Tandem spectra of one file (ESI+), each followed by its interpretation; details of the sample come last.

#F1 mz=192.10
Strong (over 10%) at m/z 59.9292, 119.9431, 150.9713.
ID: Reads as inorganic or metal-containing ion. This scan alone may not settle the call. Retention 18.9 min.

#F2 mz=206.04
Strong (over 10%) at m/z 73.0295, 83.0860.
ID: Reads as inorganic or metal-containing ion. This scan alone may not settle the call. Retention 18.8 min.

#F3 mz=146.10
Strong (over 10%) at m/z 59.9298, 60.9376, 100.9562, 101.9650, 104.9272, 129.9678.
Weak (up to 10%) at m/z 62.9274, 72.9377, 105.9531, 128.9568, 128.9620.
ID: Reads as inorganic or metal-containing ion. Retention 18.7 min.

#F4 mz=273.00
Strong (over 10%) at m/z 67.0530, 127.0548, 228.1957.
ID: Reads as inorganic or metal-containing ion. This scan alone may not settle the call. Retention 18.8 min.

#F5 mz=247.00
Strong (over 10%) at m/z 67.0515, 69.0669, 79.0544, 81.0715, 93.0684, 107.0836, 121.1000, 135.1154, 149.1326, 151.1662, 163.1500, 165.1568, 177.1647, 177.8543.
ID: Reads as inorganic or metal-containing ion. This scan alone may not settle the call. Retention 18.8 min.

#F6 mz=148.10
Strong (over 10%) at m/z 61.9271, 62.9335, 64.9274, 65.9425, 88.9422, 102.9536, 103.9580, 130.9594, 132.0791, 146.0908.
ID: Reads as inorganic or metal-containing ion. This scan alone may not settle the call. Retention 18.8 min.

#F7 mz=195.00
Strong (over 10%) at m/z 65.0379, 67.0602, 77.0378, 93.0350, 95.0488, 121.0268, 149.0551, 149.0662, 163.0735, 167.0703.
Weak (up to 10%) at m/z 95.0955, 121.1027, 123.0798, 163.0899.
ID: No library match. Formula: undetermined. Retention 19.0 min.

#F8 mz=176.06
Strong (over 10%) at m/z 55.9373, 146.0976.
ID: Reads as inorganic or metal-containing ion. This scan alone may not settle the call. Retention 19.0 min.

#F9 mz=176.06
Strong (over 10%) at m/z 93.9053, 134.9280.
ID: Reads as inorganic or metal-containing ion. This scan alone may not settle the call. Retention 18.6 min.

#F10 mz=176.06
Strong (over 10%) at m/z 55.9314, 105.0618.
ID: Reads as inorganic or metal-containing ion. This scan alone may not settle the call. Retention 19.2 min.

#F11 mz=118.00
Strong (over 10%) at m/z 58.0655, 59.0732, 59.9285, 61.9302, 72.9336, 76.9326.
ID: Reads as inorganic or metal-containing ion. This scan alone may not settle the call. Retention 18.7 min.

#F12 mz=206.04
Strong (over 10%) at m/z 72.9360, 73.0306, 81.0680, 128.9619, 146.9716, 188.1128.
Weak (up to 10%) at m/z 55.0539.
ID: Reads as inorganic or metal-containing ion. This scan alone may not settle the call. Retention 18.9 min.

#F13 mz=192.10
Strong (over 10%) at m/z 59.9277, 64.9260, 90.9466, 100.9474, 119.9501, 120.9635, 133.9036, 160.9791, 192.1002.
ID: Reads as inorganic or metal-containing ion. This scan alone may not settle the call. Retention 18.8 min.

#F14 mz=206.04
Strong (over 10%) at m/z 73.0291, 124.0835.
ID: Reads as inorganic or metal-containing ion. This scan alone may not settle the call. Retention 18.7 min.

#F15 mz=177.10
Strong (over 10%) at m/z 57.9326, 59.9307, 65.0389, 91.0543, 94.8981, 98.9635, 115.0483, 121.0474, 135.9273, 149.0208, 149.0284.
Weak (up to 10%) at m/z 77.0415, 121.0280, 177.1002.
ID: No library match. Formula: undetermined. By mass alone: 65.0389 C5H5+. Retention 18.8 min.

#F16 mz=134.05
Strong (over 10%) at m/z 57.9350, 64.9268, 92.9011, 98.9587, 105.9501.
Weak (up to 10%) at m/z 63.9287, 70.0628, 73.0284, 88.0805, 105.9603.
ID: Reads as inorganic or metal-containing ion. Retention 18.6 min.

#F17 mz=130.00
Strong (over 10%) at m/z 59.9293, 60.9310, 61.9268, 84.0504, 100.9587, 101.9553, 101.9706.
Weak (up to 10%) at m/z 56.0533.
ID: Reads as inorganic or metal-containing ion. Retention 18.7 min.

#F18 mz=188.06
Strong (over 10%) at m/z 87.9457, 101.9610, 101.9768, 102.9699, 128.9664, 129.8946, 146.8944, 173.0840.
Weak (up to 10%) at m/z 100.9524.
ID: Reads as inorganic or metal-containing ion. This scan alone may not settle the call. Retention 18.6 min.

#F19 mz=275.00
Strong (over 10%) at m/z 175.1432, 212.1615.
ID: Reads as inorganic or metal-containing ion. This scan alone may not settle the call. Retention 18.9 min.

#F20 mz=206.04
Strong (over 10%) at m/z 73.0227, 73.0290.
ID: Reads as inorganic or metal-containing ion. This scan alone may not settle the call. Retention 19.2 min.

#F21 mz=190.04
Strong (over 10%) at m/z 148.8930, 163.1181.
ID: Reads as inorganic or metal-containing ion. This scan alone may not settle the call. Retention 19.1 min.

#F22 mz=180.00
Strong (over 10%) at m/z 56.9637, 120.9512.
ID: Reads as inorganic or metal-containing ion. This scan alone may not settle the call. Retention 19.2 min.

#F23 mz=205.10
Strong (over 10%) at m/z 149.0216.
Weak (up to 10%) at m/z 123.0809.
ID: Reads as inorganic or metal-containing ion. This scan alone may not settle the call. Retention 19.2 min.

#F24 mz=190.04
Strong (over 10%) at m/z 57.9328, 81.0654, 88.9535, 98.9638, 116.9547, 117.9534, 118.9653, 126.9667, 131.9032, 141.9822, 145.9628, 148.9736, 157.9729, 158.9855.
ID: Reads as inorganic or metal-containing ion. This scan alone may not settle the call. Retention 18.9 min.

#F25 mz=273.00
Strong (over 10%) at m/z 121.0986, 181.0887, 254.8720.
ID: Reads as inorganic or metal-containing ion. This scan alone may not settle the call. Retention 19.1 min.

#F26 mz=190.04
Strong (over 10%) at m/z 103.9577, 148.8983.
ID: Reads as inorganic or metal-containing ion. This scan alone may not settle the call. Retention 18.6 min.

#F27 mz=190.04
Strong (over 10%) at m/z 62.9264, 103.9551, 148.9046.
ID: Reads as inorganic or metal-containing ion. This scan alone may not settle the call. Retention 19.1 min.

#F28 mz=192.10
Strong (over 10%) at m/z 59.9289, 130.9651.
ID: Reads as inorganic or metal-containing ion. This scan alone may not settle the call. Retention 18.7 min.

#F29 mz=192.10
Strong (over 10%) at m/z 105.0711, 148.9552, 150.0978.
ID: Reads as inorganic or metal-containing ion. This scan alone may not settle the call. Retention 18.7 min.

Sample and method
Organism or sample type: Mus musculus
Instrument: ABI Sciex 5600 TripleTOF
Genotype: Ahr heterozygous (Ahr+/-)
Treatment: none (chow diet)
Material: serum
Run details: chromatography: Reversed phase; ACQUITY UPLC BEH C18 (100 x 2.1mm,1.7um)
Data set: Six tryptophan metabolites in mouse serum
